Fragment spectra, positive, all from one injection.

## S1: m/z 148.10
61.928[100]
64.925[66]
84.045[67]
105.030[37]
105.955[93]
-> Reads as inorganic or metal-containing ion. A better scan would help confirm this. Estimated probability 0.78. Elutes at 19.4 min.

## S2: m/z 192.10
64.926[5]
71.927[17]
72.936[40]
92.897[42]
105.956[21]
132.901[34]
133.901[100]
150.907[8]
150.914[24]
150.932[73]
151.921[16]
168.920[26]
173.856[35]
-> Reads as inorganic or metal-containing ion. A better scan would help confirm this. Estimated probability 0.78. Elutes at 19.4 min.

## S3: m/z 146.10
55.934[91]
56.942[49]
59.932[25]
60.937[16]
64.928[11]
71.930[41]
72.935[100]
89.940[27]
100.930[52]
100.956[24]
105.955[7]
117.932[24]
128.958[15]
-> Reads as inorganic or metal-containing ion. Estimated probability 0.80. Elutes at 19.4 min.

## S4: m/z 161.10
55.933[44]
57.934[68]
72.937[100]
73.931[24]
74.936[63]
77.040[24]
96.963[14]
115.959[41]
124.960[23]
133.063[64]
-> Reads as inorganic or metal-containing ion. A better scan would help confirm this. Estimated probability 0.78. Elutes at 19.4 min.

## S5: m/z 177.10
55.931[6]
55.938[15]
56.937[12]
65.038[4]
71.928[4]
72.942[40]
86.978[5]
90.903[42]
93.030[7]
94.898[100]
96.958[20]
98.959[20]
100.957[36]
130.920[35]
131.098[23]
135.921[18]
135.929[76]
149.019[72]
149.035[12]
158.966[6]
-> Reads as inorganic or metal-containing ion. A better scan would help confirm this. Estimated probability 0.78. Elutes at 19.4 min.

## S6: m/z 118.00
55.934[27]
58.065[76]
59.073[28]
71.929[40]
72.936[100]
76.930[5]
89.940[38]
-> Reads as inorganic or metal-containing ion. Estimated probability 0.80. Elutes at 19.4 min.

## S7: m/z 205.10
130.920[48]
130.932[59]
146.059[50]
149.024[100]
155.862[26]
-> Reads as inorganic or metal-containing ion. A better scan would help confirm this. Estimated probability 0.78. Elutes at 19.4 min.

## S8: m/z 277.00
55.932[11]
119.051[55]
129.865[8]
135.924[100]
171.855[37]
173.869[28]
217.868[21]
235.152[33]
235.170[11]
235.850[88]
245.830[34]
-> Reads as inorganic or metal-containing ion. A better scan would help confirm this. Estimated probability 0.78. Elutes at 19.4 min.

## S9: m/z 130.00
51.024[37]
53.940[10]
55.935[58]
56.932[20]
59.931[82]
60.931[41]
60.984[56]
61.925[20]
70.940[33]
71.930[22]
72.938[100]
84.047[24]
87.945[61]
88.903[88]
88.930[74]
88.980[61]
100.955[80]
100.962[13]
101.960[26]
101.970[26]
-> Reads as inorganic or metal-containing ion. Estimated probability 0.80. Elutes at 19.4 min.

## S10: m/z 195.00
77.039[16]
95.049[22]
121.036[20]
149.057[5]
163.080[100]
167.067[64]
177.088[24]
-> Reads as inorganic or metal-containing ion. A better scan would help confirm this. Estimated probability 0.78. Elutes at 19.4 min.

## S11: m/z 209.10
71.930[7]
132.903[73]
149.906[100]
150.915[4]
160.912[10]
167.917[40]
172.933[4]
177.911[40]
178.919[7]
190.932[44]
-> Reads as inorganic or metal-containing ion. Estimated probability 0.80. Elutes at 19.4 min.

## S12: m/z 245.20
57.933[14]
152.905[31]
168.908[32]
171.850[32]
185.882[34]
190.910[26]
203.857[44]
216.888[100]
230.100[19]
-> Reads as inorganic or metal-containing ion. A better scan would help confirm this. Estimated probability 0.78. Elutes at 19.4 min.

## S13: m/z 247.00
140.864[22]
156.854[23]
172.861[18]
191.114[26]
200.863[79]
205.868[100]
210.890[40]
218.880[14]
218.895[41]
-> Reads as inorganic or metal-containing ion. A better scan would help confirm this. Estimated probability 0.78. Elutes at 19.4 min.

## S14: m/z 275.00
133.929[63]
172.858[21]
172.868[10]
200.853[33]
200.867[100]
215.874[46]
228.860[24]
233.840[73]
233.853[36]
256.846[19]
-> Reads as inorganic or metal-containing ion. Estimated probability 0.80. Elutes at 19.4 min.

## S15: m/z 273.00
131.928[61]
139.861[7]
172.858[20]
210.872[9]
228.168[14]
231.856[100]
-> Reads as inorganic or metal-containing ion. Estimated probability 0.80. Elutes at 19.4 min.

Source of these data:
Organism or sample type: Mus musculus
MS platform: ABI Sciex 5600 TripleTOF
This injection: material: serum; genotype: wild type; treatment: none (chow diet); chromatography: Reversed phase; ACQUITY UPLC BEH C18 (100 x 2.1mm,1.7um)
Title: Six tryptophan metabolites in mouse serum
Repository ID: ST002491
